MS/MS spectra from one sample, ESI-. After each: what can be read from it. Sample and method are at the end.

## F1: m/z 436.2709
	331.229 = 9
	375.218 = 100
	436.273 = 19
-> Tentative composition C24H38NO6-. CE 27.5.
Annotated peaks: 436.273: C24H38NO6- (precursor) | 375.218: C22H31O5- | 331.229: C21H31O3-

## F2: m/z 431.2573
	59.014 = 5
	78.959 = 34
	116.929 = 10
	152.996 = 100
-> Tentative composition C22H40O6P-. CE 27.5.
Annotated peaks: 152.996: C3H6O5P- | 78.959: O3P- | 59.014: C2H3O2-

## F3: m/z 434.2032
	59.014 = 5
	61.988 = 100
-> Tentative composition C19H32NO10-. CE 27.5.
Annotated peaks: 59.014: C2H3O2-

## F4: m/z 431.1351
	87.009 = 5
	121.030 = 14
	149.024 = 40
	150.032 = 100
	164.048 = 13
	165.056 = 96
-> Tentative composition C22H23O9-. CE 27.5.
Annotated peaks: 165.056: C9H9O3- | 164.048: C9H8O3-• | 150.032: C8H6O3-• | 149.024: C8H5O3- | 121.030: C7H5O2- | 87.009: C3H3O3-

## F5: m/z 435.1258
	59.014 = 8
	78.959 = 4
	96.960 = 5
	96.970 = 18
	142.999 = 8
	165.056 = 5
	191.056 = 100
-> Low-mass fragments fit 142.999 C5H3O5-, 59.014 C2H3O2-. CE 27.5.

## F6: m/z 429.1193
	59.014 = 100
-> C22H21O9-; most likely C22H22O9 as [M-H]-. No structure assigned. CE 27.5.
Annotated peaks: 59.014: C2H3O2-

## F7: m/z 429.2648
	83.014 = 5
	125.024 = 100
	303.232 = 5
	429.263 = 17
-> Likely CCCCCC=CCC=CCCCCCCCC1(O)CC(=O)c2c(O)cc(O)cc2O1 or a close isomer (C26H38O5, [M-H]-). Class: Benzopyrans. CE 27.5.
Annotated peaks: 429.263: C26H37O5- (precursor) | 125.024: C6H5O3- | 83.014: C4H3O2-
Candidates for C26H38O5 [M-H]-, with the chance of each: 0.71 CCCCCC=CCC=CCCCCCCCC1(O)CC(=O)c2c(O)cc(O)cc2O1 | 0.29 not listed

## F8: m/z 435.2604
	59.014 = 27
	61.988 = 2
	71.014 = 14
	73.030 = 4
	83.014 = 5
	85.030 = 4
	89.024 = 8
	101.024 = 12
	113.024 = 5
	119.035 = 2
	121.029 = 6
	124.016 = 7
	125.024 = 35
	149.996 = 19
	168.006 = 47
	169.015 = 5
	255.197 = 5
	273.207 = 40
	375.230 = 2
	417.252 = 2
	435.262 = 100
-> Tentative composition C21H39O9-. CE 27.5.
Annotated peaks: 435.262: C21H39O9- (precursor) | 273.207: C15H29O4- | 255.197: C15H27O3- | 169.015: C7H5O5- | 168.006: C7H4O5-• | 125.024: C6H5O3- | 124.016: C6H4O3-• | 121.029: C7H5O2- | 119.035: C4H7O4- | 113.024: C5H5O3- | 101.024: C4H5O3- | 89.024: C3H5O3- | 85.030: C4H5O2- | 83.014: C4H3O2- | 73.030: C3H5O2- | 71.014: C3H3O2- | 59.014: C2H3O2-

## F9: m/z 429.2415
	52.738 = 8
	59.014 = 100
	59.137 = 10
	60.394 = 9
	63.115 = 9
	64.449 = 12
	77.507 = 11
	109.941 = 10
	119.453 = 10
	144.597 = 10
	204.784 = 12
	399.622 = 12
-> Tentative composition C23H38ClO5-. CE 27.5.
Annotated peaks: 59.014: C2H3O2-

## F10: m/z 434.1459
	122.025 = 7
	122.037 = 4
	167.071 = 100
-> Tentative composition C21H24NO9-. CE 27.5.
Annotated peaks: 167.071: C9H11O3- | 122.025: C6H4NO2-

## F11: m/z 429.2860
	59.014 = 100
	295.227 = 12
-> C23H41O7-; most likely C23H42O7 as [M-H]-. No structure assigned. CE 27.5.
Annotated peaks: 59.014: C2H3O2-

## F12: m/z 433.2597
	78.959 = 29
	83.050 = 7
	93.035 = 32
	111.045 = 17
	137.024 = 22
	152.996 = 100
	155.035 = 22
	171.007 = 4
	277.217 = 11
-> C25H37O6-; most likely C25H38O6 as [M-H]-. No structure assigned. Much of the strong signal is not assigned to this ion. CE 27.5.

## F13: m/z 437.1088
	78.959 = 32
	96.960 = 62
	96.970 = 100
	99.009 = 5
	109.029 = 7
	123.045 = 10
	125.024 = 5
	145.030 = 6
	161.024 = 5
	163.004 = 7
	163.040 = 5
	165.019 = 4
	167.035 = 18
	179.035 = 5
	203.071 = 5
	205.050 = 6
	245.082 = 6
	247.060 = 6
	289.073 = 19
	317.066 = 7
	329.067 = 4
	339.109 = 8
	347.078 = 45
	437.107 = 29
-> Low-mass fragments fit 123.045 C7H7O2-, 109.029 C6H5O2-, 99.009 C4H3O3-. CE 27.5.

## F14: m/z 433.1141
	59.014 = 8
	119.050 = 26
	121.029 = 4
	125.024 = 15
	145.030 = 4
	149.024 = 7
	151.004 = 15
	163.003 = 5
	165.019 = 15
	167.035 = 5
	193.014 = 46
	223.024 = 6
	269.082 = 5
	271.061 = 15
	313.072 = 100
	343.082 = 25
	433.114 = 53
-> Likely 8-C-Glucosylnaringenin, O=C1CC(c2ccc(O)cc2)Oc2c1c(O)cc(O)c2C1OC(CO)C(O)C(O)C1O or a close isomer (C21H22O10, [M-H]-). CE 27.5.
Annotated peaks: 433.114: C21H21O10- (precursor) | 343.082: C18H15O7- | 313.072: C17H13O6- | 271.061: C15H11O5- | 269.082: C16H13O4- | 223.024: C10H7O6- | 193.014: C9H5O5- | 167.035: C8H7O4- | 165.019: C8H5O4- | 149.024: C8H5O3- | 145.030: C9H5O2- | 125.024: C6H5O3- | 121.029: C7H5O2- | 119.050: C8H7O- | 59.014: C2H3O2-
Candidates for C21H22O10 [M-H]-, with the chance of each: 0.17 Hemiphloin, O=C1CC(c2ccc(O)cc2)Oc2cc(O)c(C3OC(CO)C(O)C(O)C3O)c(O)c21 | 0.13 8-C-Glucosylnaringenin, O=C1CC(c2ccc(O)cc2)Oc2c1c(O)cc(O)c2C1OC(CO)C(O)C(O)C1O | 0.70 not listed

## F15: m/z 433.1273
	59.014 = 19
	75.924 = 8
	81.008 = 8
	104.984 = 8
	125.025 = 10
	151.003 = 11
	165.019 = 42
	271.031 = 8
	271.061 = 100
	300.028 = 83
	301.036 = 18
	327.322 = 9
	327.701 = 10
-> Low-mass fragments fit 165.019 C8H5O4-, 125.025 C6H5O3-, 59.014 C2H3O2-. CE 27.5.

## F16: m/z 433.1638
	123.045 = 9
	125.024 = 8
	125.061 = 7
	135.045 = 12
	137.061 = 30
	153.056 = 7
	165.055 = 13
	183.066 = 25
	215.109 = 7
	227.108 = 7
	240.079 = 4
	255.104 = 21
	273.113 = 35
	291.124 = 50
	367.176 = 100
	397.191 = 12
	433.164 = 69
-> Formula candidates: C19H30O9P- 0.79. If right, neutral C19H31O9P, [M-H]-. If C19H30O9P-: assigned ions: 291.124 C16H19O5-, 273.113 C16H17O4-, 255.104 C16H15O3-, 227.108 C15H15O2-, 215.109 C14H15O2-, 183.066 C9H11O4-, 165.055 C9H9O3-, 153.056 C8H9O3-, 137.061 C8H9O2-, 135.045 C8H7O2-, 125.061 C7H9O2-, 125.024 C6H5O3-, 123.045 C7H7O2-. CE 27.5.

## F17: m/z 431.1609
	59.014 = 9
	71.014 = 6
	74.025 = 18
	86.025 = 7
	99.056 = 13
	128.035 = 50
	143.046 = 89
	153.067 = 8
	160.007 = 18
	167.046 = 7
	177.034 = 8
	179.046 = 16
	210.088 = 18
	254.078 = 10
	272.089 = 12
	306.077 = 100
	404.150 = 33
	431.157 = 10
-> Mass differences fit HCN to 404.150. Low-mass fragments fit 167.046 C7H7N2O3-, 153.067 C7H9N2O2-, 143.046 C5H7N2O3-, 128.035 C5H6NO3-, 99.056 C4H7N2O-, 86.025 C3H4NO2-, 74.025 C2H4NO2-, 71.014 C3H3O2-, 59.014 C2H3O2-. Formula candidates: C17H27N4O7S- 0.32. CE 27.5.

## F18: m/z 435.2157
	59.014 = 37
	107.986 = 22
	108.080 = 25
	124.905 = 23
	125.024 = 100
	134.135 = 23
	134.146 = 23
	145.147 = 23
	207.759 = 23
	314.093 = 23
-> Low-mass fragments fit 125.024 C6H5O3-, 59.014 C2H3O2-. CE 27.5.

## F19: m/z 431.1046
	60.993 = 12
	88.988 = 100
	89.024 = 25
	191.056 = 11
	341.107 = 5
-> Formula candidates: C14H23O15- 0.89. If C14H23O15-: peaks explained: 191.056 C7H11O6-, 89.024 C3H5O3-, 88.988 C2HO4-, 60.993 CHO3-. CE 27.5.

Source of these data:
Species named by the depositors: Taxus wallichiana var. chinensis
MS platform: Q Exactive
Study: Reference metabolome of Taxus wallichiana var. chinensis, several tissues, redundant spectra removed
